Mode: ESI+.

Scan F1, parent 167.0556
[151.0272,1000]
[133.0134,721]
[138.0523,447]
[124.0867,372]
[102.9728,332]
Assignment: Best ion formula, uncertain: C6H15OS2+. Some main peaks are unassigned, so the spectrum may be mixed. It comes off at 185 s.

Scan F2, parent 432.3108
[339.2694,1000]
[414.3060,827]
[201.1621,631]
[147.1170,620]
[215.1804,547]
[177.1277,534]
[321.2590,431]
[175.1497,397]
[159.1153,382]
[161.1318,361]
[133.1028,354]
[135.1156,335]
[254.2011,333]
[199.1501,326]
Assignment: Composition C26H42NO4+; not identified further. It comes off at 298 s.

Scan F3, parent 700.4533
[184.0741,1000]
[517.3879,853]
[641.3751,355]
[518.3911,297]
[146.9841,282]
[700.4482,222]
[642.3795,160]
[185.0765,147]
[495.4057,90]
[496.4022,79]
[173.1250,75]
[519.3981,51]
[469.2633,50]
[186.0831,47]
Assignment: Composition C35H68NNaO9P+; not identified further. It comes off at 435 s.

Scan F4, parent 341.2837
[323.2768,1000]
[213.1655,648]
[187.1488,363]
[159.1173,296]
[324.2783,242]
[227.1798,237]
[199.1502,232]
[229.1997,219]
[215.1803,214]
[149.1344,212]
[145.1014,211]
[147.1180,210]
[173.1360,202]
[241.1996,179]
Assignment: Composition C24H37O+; not identified further. This scan alone may not settle the call. It comes off at 383 s.

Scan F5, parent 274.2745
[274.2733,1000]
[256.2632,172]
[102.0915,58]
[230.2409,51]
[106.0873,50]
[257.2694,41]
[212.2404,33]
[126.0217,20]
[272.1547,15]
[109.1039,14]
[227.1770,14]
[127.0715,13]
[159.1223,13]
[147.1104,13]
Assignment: Composition C16H36NO2+; not identified further. This scan alone may not settle the call. It comes off at 284 s.
Candidates, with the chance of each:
  Palmitic acid, CCCCCCCCCCCCCCCC(=O)O as [M+NH4]+ (11%)
  Lauryldiethanolamine, CCCCCCCCCCCCN(CCO)CCO as [M+H]+ (4%)
  none of these (85%)
Assigned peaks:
  102.0915 = C5H12NO+
  256.2632 = C16H34NO+
  274.2733 = precursor

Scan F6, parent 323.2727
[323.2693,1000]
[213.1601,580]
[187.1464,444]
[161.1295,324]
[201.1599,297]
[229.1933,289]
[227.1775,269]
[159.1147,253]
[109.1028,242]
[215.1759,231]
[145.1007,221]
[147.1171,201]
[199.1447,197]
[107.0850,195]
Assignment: Low-mass fragments fit 147.1171 C11H15+, 145.1007 C11H13+, 107.0850 C8H11+. Formula: undetermined. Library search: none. It comes off at 384 s.

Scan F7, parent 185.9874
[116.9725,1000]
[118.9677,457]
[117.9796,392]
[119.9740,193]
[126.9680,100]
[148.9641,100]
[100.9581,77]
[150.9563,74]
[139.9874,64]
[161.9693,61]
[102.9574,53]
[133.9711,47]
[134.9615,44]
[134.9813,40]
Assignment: Likely inorganic or metal-containing ion. It comes off at 669 s.

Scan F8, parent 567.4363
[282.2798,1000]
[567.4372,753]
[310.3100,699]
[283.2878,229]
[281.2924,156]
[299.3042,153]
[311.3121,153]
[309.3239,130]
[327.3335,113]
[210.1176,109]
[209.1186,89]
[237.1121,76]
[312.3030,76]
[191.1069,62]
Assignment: Candidate ion formulas, none certain: C32H59N2O6+, score 0.32. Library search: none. It comes off at 568 s.

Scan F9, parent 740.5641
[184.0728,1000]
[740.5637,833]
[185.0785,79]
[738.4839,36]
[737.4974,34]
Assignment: Candidate ion formulas, none certain: C40H79NNaO9+, score 0.38. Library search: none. It comes off at 396 s.

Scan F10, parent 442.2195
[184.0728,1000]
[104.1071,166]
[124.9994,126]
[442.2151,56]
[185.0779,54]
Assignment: Best ion formula, uncertain: C18H37NO9P+. Class: Glycerophospholipids. It comes off at 202 s.
Candidates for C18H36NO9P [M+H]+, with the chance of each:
  CC(=O)OC(COCCCCCCCC(=O)O)COP(=O)([O-])OCC[N+](C)(C)C (13%)
  none of these (87%)
Assigned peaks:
  104.1071 = C5H14NO+
  124.9994 = C2H6O4P+
  184.0728 = C5H15NO4P+
  442.2151 = precursor

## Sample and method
Mass spectrometer: maXis
Run details: method: positive ESI, C18, maXis qTOF; run type: standard; material: lithocholic acid standard
Study: BileAcid - AnimalExtracts 88 positive
